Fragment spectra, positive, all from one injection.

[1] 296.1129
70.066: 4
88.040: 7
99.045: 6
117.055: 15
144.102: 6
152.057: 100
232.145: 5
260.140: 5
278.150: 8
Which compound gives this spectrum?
Tentative composition C14H18NO6+. Another ion of the same compound would help confirm this. Estimated probability 0.52. It comes off at 302 s.
Fragment ions: 152.057 C4H10NO5+; 144.102 C7H14NO2+; 117.055 C5H9O3+; 99.045 C5H7O2+; 88.040 C3H6NO2+; 70.066 C4H8N+

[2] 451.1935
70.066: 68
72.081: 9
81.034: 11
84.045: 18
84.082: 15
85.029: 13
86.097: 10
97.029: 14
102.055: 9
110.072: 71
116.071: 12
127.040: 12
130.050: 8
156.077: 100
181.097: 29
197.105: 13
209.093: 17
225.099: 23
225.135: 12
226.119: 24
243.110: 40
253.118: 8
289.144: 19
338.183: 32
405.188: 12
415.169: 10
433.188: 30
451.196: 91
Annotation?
Tentative composition C19H27N6O7+. Estimated probability 0.79. It comes off at 302 s.
Fragment ions: 451.196 precursor; 338.183 C15H24N5O4+; 243.110 C9H15N4O4+; 226.119 C10H16N3O3+; 225.099 C9H13N4O3+; 209.093 C10H13N2O3+; 197.105 C8H13N4O2+; 181.097 C9H13N2O2+; 156.077 C6H10N3O2+; 130.050 C5H8NO3+; 127.040 C6H7O3+; 116.071 C5H10NO2+; 110.072 C5H8N3+; 102.055 C4H8NO2+; 97.029 C5H5O2+; 86.097 C5H12N+; 85.029 C4H5O2+; 84.082 C5H10N+; 84.045 C4H6NO+; 81.034 C5H5O+; 72.081 C4H10N+; 70.066 C4H8N+
Chance of each structure for C19H26N6O7 [M+H]+: O=C1CCC(C(=O)N2CCCC2C(=O)NC(CO)C(=O)NC(Cc2cnc[nH]2)C(=O)O)N1 (in silico): 10%; CC=C(NC(=O)C1CCCN1)C(=O)NC(CC(=O)O)C(=O)NC(Cc1cnc[nH]1)C(=O)O (in silico): 3%; none of these: 87%

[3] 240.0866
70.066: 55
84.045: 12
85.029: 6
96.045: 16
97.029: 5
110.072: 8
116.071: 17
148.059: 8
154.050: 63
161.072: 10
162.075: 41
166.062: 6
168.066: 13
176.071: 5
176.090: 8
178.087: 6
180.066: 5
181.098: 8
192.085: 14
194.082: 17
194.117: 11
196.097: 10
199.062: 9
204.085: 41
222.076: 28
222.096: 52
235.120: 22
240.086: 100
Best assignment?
Tentative composition C11H14NO5+. It comes off at 302 s.

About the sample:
Source given for the study: cereal vinegar sediment (food)
Mass spectrometer: Q Exactive HF-X
Preparation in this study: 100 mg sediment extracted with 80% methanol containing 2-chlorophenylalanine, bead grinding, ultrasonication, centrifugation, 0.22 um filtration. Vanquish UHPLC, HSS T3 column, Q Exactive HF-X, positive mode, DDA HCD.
Method: positive mode, HSS T3, Q Exactive HF-X
Extract: 80% methanol
Material: cereal vinegar sediment
Study: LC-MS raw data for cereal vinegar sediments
Keywords: cereal vinegar sediment, LC-MS
